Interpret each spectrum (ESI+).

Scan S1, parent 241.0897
131.0856 999 C10H11+;
91.0543 691 C7H7+;
159.0806 477 C11H11O+ (loss of CH6O2S);
129.0700 394 C10H9+;
117.0700 210 C9H9+;
177.0912 144 C11H13O2+ (loss of CH4OS);
121.0649 105 C8H9O+;
81.0337 78 C5H5O+;
144.0810 72;
141.0698 56 C11H9+;
107.0493 38;
149.0591 35;
205.1259 31;
93.0700 28;
223.1329 28;
163.0754 25;
223.0966 24;
181.0859 23
Assignment: Tentative composition C12H17O3S+. It comes off at 4.5 min.

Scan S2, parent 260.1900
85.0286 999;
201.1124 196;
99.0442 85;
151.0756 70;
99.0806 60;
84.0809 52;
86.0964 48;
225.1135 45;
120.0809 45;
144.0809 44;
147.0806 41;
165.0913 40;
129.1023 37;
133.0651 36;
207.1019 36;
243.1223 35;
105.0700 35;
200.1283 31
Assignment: Low-mass fragments fit 84.0809 C5H10N+. Formula: undetermined. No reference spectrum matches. It comes off at 4.6 min.

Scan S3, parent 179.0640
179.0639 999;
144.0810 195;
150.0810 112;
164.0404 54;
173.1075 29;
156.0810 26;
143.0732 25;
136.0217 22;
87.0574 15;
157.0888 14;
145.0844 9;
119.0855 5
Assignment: Formula: undetermined. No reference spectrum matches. It comes off at 4.4 min.

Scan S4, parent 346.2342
86.0966 999 C5H12N+;
187.1444 507 C9H19N2O2+;
215.1395 445 C10H19N2O3+;
346.2382 319;
233.1499 308 C10H21N2O4+;
142.1227 249 C8H16NO+;
120.0808 199 C8H10N+;
328.1583 167;
84.0809 150 C5H10N+;
152.1072 133 C9H14NO+;
129.1023 130 C6H13N2O+;
132.1022 116 C6H14NO2+;
311.1123 114;
197.1295 100 C10H17N2O2+;
310.1476 93;
169.1338 93 C9H17N2O+;
328.2226 89 C16H30N3O4+ (loss of H2O);
265.1070 89
Assignment: [M+H]+ of C16H31N3O5; a weak lead is Thr-Leu-Ile, CCC(C)C(NC(=O)C(CC(C)C)NC(=O)C(N)C(C)O)C(=O)O or something close to it. It comes off at 4.3 min.

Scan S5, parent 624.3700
86.0966 999 C5H12N+;
267.1088 798;
249.0983 602 C11H13N4O3+;
380.1928 562 C17H26N5O5+;
129.1024 496 C6H13N2O+;
84.0809 420 C5H10N+;
120.0809 392 C8H10N+;
110.0713 389 C5H8N3+;
136.0757 269 C8H10NO+;
221.1036 265 C10H13N4O2+;
624.3660 179 precursor;
362.1830 160;
102.0551 153 C4H8NO2+;
84.0446 150 C4H6NO+;
87.0443 134 C4H7O2+;
201.1243 115 C9H17N2O3+;
187.1442 97 C9H19N2O2+;
173.1279 81 C8H17N2O2+
Assignment: Likely formula C29H49N7O8 ([M+H]+, ion C29H50N7O8+). It comes off at 4.4 min.

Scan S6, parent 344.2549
86.0966 999 C5H12N+;
185.1651 560 C10H21N2O+;
213.1600 237 C11H21N2O2+;
199.1806 133 C11H23N2O+;
215.0488 88;
231.1709 83 C11H23N2O3+;
227.1758 48 C12H23N2O2+;
84.0810 45 C5H10N+;
309.1331 41;
129.1023 40;
165.0912 38;
85.0286 36;
132.1022 35;
171.0589 32;
137.0964 23;
120.0809 21;
144.0809 21;
291.1229 20
Assignment: [M+H]+ of C17H33N3O4; a weak lead is Val-Leu-Ile, CCC(C)C(NC(=O)C(CC(C)C)NC(=O)C(N)C(C)C)C(=O)O or something close to it. Likely class: Polypeptides. It comes off at 4.4 min.

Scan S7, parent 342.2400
229.1550 999 C11H21N2O3+;
163.0756 404 C10H11O2+;
85.0286 400 C4H5O2+;
86.0966 340 C5H12N+;
183.1496 177 C10H19N2O+;
211.1446 151 C11H19N2O2+;
342.2395 151 precursor;
121.0650 144 C8H9O+;
135.0805 138 C9H11O+;
307.1178 115;
120.0810 109 C8H10N+;
325.1269 93;
84.0810 91 C5H10N+;
93.0700 84 C7H9+;
265.1069 81;
117.0697 76 C9H9+;
261.1126 66;
181.0858 63 C10H13O3+
Assignment: Likely formula C17H31N3O4 ([M+H]+, ion C17H32N3O4+). It comes off at 4.3 min.
Possible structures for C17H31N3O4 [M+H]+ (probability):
- diprotin A, CCC(C)C(N)C(=O)N1CCCC1C(=O)NC(C(=O)O)C(C)CC (0.20)
- other (0.80)

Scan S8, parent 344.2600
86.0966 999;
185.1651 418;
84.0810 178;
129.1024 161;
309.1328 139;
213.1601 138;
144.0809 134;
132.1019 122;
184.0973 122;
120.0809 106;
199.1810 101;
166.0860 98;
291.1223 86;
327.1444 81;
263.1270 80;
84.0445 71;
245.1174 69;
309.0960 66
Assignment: Low-mass fragments fit 144.0809 C10H10N+, 132.1019 C6H14NO2+, 129.1024 C6H13N2O+, 120.0809 C8H10N+, 86.0966 C5H12N+, 84.0810 C5H10N+, 84.0445 C4H6NO+. Formula: undetermined. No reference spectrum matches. It comes off at 4.3 min.

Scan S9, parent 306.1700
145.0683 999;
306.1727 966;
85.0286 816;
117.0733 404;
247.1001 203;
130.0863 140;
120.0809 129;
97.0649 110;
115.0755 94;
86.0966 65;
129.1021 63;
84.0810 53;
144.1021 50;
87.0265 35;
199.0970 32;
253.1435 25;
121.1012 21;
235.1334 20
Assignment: Low-mass fragments fit 130.0863 C6H12NO2+, 120.0809 C8H10N+, 115.0755 C6H11O2+, 97.0649 C6H9O+, 86.0966 C5H12N+, 85.0286 C4H5O2+, 84.0810 C5H10N+. Formula: undetermined. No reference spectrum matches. It comes off at 4.5 min.

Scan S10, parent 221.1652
122.0965 999 C8H12N+ (loss of C5H9NO);
105.0700 511 C8H9+;
221.1658 243 precursor;
161.0965 45 C11H13O+ (loss of C2H8N2);
119.0858 43 C9H11+;
175.1113 40;
161.0601 40;
203.0698 38;
133.1014 36;
147.0804 34;
142.0562 31;
175.0756 31;
97.0649 27;
149.0238 25;
133.0651 25;
87.0442 24;
157.1019 24;
107.0858 23
Assignment: Likely formula C13H20N2O ([M+H]+, ion C13H21N2O+). It comes off at 4.5 min.
Possible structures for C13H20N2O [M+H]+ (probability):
- 3-amino-3-methyl-N-(2-phenylethyl)butanamide, CC(C)(N)CC(=O)NCCc1ccccc1 (in silico) (0.05)
- 1-tert-butyl-3-(2-phenylethyl)urea, CC(C)(C)NC(=O)NCCc1ccccc1 (0.05)
- other (0.90)

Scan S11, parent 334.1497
281.1020 999 C14H17O6+ (loss of 2 H2O + NH3);
137.0598 639 C8H9O2+;
86.0967 521;
299.1127 416 C14H19O7+ (loss of H2O + NH3);
237.1124 408 C13H17O4+ (loss of CH7NO4);
173.1075 324;
174.1112 303;
120.0810 283;
109.0650 258 C7H9O+;
205.0862 256 C12H13O3+;
84.0811 242;
129.1022 231;
205.0103 217;
160.0762 214 C10H10NO+;
253.1074 205 C13H17O5+ (loss of CH7NO3);
255.0864 177 C12H15O6+ (loss of C2H9NO2);
144.0808 145;
239.0912 132 C12H15O5+ (loss of C2H9NO3)
Assignment: Tentative composition C14H24NO8+. It comes off at 4.4 min.

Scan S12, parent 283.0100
265.9812 999 C11H9BrNO2+ (loss of NH3);
223.9709 896 C9H7BrNO+ (loss of C2H5NO);
204.0025 331;
117.0574 129 C8H7N+•;
143.0731 126 C10H9N+•;
171.0223 102;
237.0024 73 C10H10BrN2+ (loss of CH2O2);
144.0808 49 C10H10N+;
158.0838 33;
195.9754 29;
283.0075 25 precursor;
209.9919 24;
205.0436 21;
177.0911 21;
266.1392 20;
219.1021 20;
187.0638 18;
265.1046 18
Assignment: Tentative composition C11H12BrN2O2+. It comes off at 4.4 min.

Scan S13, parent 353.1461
111.0442 999 C6H7O2+;
137.0460 410 C5H5N4O+;
101.0599 129 C5H9O2+;
217.1072 128 C10H17O5+;
129.0547 96 C6H9O3+;
86.0966 79 C5H12N+;
120.0810 50 C8H10N+;
97.0285 41 C5H5O2+;
129.1023 37;
84.0810 35;
335.1136 26;
199.0964 25;
83.0495 23;
335.1497 23;
289.1431 22;
115.0756 19;
271.1327 19;
159.0921 18
Assignment: Tentative composition C15H21N4O6+. It comes off at 4.3 min.

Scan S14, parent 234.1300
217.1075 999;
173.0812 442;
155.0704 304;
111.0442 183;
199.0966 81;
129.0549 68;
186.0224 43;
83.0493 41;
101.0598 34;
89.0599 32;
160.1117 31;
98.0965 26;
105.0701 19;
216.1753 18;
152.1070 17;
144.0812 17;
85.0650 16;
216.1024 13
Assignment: Formula: undetermined. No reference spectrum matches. It comes off at 4.6 min.

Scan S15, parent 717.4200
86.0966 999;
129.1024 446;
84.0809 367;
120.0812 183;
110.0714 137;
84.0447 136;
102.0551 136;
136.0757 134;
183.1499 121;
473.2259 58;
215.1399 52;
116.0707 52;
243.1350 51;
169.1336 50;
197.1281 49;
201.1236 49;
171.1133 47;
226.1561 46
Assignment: Low-mass fragments fit 169.1336 C9H17N2O+, 136.0757 C8H10NO+, 129.1024 C6H13N2O+, 120.0812 C8H10N+, 116.0707 C5H10NO2+, 110.0714 C5H8N3+, 102.0551 C4H8NO2+, 86.0966 C5H12N+, 84.0809 C5H10N+, 84.0447 C4H6NO+. Formula: undetermined. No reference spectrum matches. It comes off at 4.3 min.

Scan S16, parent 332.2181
173.1287 999 C8H17N2O2+;
86.0966 350 C5H12N+;
201.1236 219 C9H17N2O3+;
87.0555 86 C3H7N2O+;
132.1020 52 C6H14NO2+;
128.1071 44 C7H14NO+;
332.2188 39 precursor;
245.1860 23;
85.0287 21;
219.1342 16;
227.1282 14;
120.0810 12
Assignment: [M+H]+ of C15H29N3O5; a weak lead is Ser-Ile-Leu, CCC(C)C(NC(=O)C(N)CO)C(=O)NC(CC(C)C)C(=O)O or something close to it. It comes off at 4.2 min.
Possible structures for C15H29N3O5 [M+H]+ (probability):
- Ser-Ile-Ile, CCC(C)C(NC(=O)C(NC(=O)C(N)CO)C(C)CC)C(=O)O (0.16)
- Ser-Ile-Leu, CCC(C)C(NC(=O)C(N)CO)C(=O)NC(CC(C)C)C(=O)O (0.10)
- Ser-Leu-Leu, CC(C)CC(NC(=O)C(CC(C)C)NC(=O)C(N)CO)C(=O)O (0.04)
- Ser-Leu-Ile, CCC(C)C(NC(=O)C(CC(C)C)NC(=O)C(N)CO)C(=O)O (0.04)
- other (0.66)

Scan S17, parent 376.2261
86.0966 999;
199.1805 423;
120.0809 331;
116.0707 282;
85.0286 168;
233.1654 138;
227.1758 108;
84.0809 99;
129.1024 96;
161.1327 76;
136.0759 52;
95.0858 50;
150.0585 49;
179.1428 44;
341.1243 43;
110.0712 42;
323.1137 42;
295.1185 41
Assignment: Low-mass fragments fit 161.1327 C12H17+, 136.0759 C8H10NO+, 129.1024 C6H13N2O+, 120.0809 C8H10N+, 116.0707 C5H10NO2+, 95.0858 C7H11+, 86.0966 C5H12N+, 85.0286 C4H5O2+, 84.0809 C5H10N+. Ranked ion formulas (unconfirmed): C17H34N3O4S+ (score 0.37, explains 91%). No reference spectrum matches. It comes off at 4.3 min.

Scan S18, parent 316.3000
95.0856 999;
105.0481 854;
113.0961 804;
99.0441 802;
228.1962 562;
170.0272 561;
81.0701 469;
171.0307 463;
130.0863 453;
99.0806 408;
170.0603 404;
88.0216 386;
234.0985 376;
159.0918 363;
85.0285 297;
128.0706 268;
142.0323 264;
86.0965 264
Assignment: Low-mass fragments fit 113.0961 C7H13O+, 99.0806 C6H11O+, 99.0441 C5H7O2+, 95.0856 C7H11+, 86.0965 C5H12N+, 85.0285 C4H5O2+, 81.0701 C6H9+. Formula: undetermined. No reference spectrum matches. It comes off at 4.7 min.

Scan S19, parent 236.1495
159.0655 999 C7H11O4+ (loss of C3H11NO);
147.0654 320 C6H11O4+ (loss of C4H11NO);
129.0547 257 C6H9O3+;
101.0599 208 C5H9O2+;
111.0441 159 C6H7O2+;
218.1191 82;
117.0547 45 C5H9O3+;
141.0483 37;
218.0823 33;
142.0513 33;
218.1540 32;
122.0965 23;
144.0809 15;
208.1875 15;
119.0855 14;
201.1127 14;
84.0811 13;
176.1065 12
Assignment: Tentative composition C10H22NO5+. It comes off at 4.3 min.

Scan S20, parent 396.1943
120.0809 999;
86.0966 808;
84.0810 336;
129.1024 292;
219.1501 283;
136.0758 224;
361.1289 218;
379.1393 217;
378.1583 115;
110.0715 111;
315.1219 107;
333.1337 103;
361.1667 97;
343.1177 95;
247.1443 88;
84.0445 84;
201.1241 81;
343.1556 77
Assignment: Low-mass fragments fit 136.0758 C8H10NO+, 129.1024 C6H13N2O+, 120.0809 C8H10N+, 110.0715 C5H8N3+, 86.0966 C5H12N+, 84.0810 C5H10N+, 84.0445 C4H6NO+. Formula: undetermined. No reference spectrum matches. It comes off at 4.3 min.

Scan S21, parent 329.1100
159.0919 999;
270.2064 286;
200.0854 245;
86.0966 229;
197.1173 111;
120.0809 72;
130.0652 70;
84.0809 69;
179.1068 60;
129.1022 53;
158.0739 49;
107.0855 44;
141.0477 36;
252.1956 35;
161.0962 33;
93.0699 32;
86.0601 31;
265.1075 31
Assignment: Low-mass fragments fit 159.0919 C10H11N2+, 130.0652 C9H8N+, 120.0809 C8H10N+, 86.0966 C5H12N+, 84.0809 C5H10N+. Formula: undetermined. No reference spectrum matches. It comes off at 4.3 min.

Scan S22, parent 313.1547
120.0809 999 C8H10N+;
86.0966 782 C5H12N+;
313.1562 216 precursor;
139.0155 200;
249.1127 84;
89.0598 81;
197.0577 78;
295.1156 76;
93.0699 72 C7H9+;
109.0647 72 C7H9O+;
231.1015 70 C14H15O3+ (loss of C4H6N2);
235.0968 69;
166.0865 69 C9H12NO2+;
203.1069 69 C13H15O2+;
144.0810 67 C10H10N+;
91.0543 64 C7H7+;
189.0916 64 C12H13O2+;
161.0965 63 C11H13O+
Assignment: Likely formula C18H20N2O3 ([M+H]+, ion C18H21N2O3+). Likely class: Carboxylic acids and derivatives. It comes off at 4.6 min.
Possible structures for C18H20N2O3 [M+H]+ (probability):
- Phe-Phe, NC(Cc1ccccc1)C(=O)NC(Cc1ccccc1)C(=O)O (0.26)
- other (0.74)

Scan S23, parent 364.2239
171.1493 999 C9H19N2O+;
199.1443 385 C10H19N2O2+;
86.0966 269 C5H12N+;
120.0809 141 C8H10N+;
166.0866 115 C9H12NO2+;
129.1023 107 C6H13N2O+;
84.0810 100 C5H10N+;
265.1547 61 C14H21N2O3+ (loss of C5H9NO);
346.1704 28;
283.1145 28;
329.1407 28;
132.1020 27;
110.0712 26;
136.0756 25;
84.0445 23;
346.1314 22;
347.1518 17
Assignment: Likely Val-Val-Phe, CC(C)C(N)C(=O)NC(C(=O)NC(Cc1ccccc1)C(=O)O)C(C)C or a close isomer (C19H29N3O4, [M+H]+). Likely class: Polypeptides. It comes off at 4.3 min.
Possible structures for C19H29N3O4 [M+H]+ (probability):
- Val-Val-Phe, CC(C)C(N)C(=O)NC(C(=O)NC(Cc1ccccc1)C(=O)O)C(C)C (0.73)
- other (0.27)

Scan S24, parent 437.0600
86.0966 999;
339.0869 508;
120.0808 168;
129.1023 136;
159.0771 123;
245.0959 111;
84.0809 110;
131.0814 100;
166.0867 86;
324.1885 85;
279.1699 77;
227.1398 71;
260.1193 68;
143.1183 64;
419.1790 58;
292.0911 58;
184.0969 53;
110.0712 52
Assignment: Low-mass fragments fit 143.1183 C7H15N2O+, 131.0814 C5H11N2O2+, 129.1023 C6H13N2O+, 120.0808 C8H10N+, 110.0712 C5H8N3+, 86.0966 C5H12N+, 84.0809 C5H10N+. Formula: undetermined. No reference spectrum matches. It comes off at 4.7 min.

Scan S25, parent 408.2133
86.0966 999 C5H12N+;
120.0808 953 C8H10N+;
166.0864 826 C9H12NO2+;
215.1394 760 C10H19N2O3+;
197.1285 452 C10H17N2O2+;
84.0446 195 C4H6NO+;
136.0758 147 C8H10NO+;
102.0551 141 C4H8NO2+;
243.1338 136 C11H19N2O4+;
225.1235 127 C11H17N2O3+;
129.0658 106 C5H9N2O2+;
84.0809 98 C5H10N+;
129.1022 87 C6H13N2O+;
141.0656 83 C6H9N2O2+;
249.1602 75 C14H21N2O2+;
110.0712 62 C5H8N3+;
170.1177 58 C9H16NO2+;
141.0485 53
Assignment: [M+H]+ of C20H29N3O6; a weak lead is Glu-Ile-Phe, CCC(C)C(NC(=O)C(N)CCC(=O)O)C(=O)NC(Cc1ccccc1)C(=O)O or something close to it. It comes off at 4.7 min.
Possible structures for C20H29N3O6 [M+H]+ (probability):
- Glu-Leu-Phe, CC(C)CC(NC(=O)C(N)CCC(=O)O)C(=O)NC(Cc1ccccc1)C(=O)O (0.30)
- Glu-Ile-Phe, CCC(C)C(NC(=O)C(N)CCC(=O)O)C(=O)NC(Cc1ccccc1)C(=O)O (0.28)
- other (0.42)

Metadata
Source given for the study: environmental samples
Instrument: Q Exactive
Study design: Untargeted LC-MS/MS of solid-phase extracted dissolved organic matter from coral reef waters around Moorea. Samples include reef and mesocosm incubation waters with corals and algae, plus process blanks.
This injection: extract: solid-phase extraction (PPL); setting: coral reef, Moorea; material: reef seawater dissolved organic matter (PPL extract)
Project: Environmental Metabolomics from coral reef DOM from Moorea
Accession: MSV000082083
